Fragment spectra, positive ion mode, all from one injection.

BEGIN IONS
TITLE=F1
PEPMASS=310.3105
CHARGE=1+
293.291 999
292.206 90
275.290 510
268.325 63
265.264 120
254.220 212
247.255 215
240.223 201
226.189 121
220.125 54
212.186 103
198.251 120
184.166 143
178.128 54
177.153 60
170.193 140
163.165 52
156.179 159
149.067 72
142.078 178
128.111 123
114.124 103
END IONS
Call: Ion formula probably C20H40NO+. This scan alone may not settle the call. Some main peaks are unassigned, so the spectrum may be mixed. Eluted at 707 s.

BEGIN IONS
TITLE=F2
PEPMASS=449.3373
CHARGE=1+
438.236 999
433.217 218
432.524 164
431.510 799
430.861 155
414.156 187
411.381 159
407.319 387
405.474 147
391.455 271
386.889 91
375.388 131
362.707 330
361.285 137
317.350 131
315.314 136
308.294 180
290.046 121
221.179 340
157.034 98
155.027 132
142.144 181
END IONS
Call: Ion formula probably C26H45N2O4+. This scan alone may not settle the call. Some main peaks are unassigned, so the spectrum may be mixed. Eluted at 709 s.

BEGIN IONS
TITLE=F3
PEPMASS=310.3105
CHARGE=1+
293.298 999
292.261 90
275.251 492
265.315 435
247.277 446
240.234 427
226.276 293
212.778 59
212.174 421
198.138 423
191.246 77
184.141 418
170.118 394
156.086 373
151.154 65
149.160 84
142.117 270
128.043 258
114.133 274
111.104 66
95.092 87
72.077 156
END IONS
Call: Ion formula probably C20H40NO+. Some main peaks are unassigned, so the spectrum may be mixed. Eluted at 714 s.

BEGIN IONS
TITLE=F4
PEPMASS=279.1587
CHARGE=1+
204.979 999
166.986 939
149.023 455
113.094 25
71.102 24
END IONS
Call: Ion formula probably C16H23O4+. Some main peaks are unassigned, so the spectrum may be mixed. Eluted at 722 s.

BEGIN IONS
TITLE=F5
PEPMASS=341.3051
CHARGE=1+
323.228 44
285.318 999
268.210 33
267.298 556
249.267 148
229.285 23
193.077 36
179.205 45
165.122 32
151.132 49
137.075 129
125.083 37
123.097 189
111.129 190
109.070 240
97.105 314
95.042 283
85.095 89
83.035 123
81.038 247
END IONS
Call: Composition C21H41O3+; not identified further. This scan alone may not settle the call. Some main peaks are unassigned, so the spectrum may be mixed. Eluted at 729 s.

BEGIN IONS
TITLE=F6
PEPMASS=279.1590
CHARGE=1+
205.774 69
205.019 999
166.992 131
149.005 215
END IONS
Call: Ion formula probably C16H23O4+. Some main peaks are unassigned, so the spectrum may be mixed. Eluted at 733 s.

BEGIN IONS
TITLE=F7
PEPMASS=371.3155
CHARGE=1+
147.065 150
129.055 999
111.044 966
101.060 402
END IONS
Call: [M+H]+ of C22H42O4, probably Di(2-ethylhexyl) adipate, CCCCC(CC)COC(=O)CCCCC(=O)OCC(CC)CCCC. Class: Fatty Acyls. Confidence 0.76. Eluted at 738 s.
Chance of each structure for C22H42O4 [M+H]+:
- Di(2-ethylhexyl) adipate, CCCCC(CC)COC(=O)CCCCC(=O)OCC(CC)CCCC (0.76)
- Dioctyl adipate, CCCCCCCCOC(=O)CCCCC(=O)OCCCCCCCC (0.07)
- other (0.17)
Peak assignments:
- 101.060: C5H9O2+
- 111.044: C6H7O2+
- 129.055: C6H9O3+
- 147.065: C6H11O4+

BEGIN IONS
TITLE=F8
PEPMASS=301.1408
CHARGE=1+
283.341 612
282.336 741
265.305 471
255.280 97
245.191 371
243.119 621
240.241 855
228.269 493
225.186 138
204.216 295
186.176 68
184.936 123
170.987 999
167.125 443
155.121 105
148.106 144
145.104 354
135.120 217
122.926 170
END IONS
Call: Ion formula probably C16H22NaO4+. This scan alone may not settle the call. Some main peaks are unassigned, so the spectrum may be mixed. Eluted at 748 s.

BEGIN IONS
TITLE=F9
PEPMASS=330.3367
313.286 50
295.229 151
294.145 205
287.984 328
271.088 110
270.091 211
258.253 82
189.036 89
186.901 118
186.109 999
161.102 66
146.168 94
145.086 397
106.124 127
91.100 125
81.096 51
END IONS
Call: Ion formula probably C20H44NO2+. Eluted at 757 s.

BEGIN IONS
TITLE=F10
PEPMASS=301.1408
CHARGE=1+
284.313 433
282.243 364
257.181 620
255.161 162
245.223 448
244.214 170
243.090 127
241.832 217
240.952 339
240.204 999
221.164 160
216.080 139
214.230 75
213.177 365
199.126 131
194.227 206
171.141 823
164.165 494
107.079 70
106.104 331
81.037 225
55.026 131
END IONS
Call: Ion formula probably C16H22NaO4+. This scan alone may not settle the call. Some main peaks are unassigned, so the spectrum may be mixed. Eluted at 758 s.

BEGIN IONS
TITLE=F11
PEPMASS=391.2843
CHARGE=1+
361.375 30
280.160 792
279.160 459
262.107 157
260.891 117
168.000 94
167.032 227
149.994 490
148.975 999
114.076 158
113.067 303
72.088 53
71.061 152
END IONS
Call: Ion formula probably C24H39O4+. Some main peaks are unassigned, so the spectrum may be mixed. Eluted at 764 s.

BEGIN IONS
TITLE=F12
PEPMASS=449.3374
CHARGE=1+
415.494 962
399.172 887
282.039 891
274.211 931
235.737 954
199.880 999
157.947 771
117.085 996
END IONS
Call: Ion formula probably C26H45N2O4+. This scan alone may not settle the call. Eluted at 764 s.

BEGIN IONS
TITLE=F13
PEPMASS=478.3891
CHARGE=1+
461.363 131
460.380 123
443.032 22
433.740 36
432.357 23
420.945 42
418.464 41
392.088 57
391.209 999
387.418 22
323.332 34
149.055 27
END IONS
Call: Ion formula probably C29H52NO4+. Some main peaks are unassigned, so the spectrum may be mixed. Eluted at 766 s.

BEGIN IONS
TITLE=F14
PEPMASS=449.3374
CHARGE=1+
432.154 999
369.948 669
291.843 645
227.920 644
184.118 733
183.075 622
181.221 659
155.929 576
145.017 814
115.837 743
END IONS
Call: Ion formula probably C26H45N2O4+. This scan alone may not settle the call. Eluted at 776 s.

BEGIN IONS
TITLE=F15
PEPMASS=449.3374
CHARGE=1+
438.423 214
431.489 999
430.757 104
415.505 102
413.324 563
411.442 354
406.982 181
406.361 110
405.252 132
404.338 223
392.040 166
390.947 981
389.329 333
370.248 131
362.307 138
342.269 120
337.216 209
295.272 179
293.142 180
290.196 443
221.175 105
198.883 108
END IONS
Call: Ion formula probably C26H45N2O4+. This scan alone may not settle the call. Some main peaks are unassigned, so the spectrum may be mixed. Eluted at 776 s.

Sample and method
Organism or sample type: Homo sapiens
Mass spectrometer: LTQ Orbitrap Velos
Method: positive ion mode lipidomics, LC-MS/MS
Strain: HEK293T cell line
Material: cultured cells (lipid extract)
Genotype: empty vector control
Project: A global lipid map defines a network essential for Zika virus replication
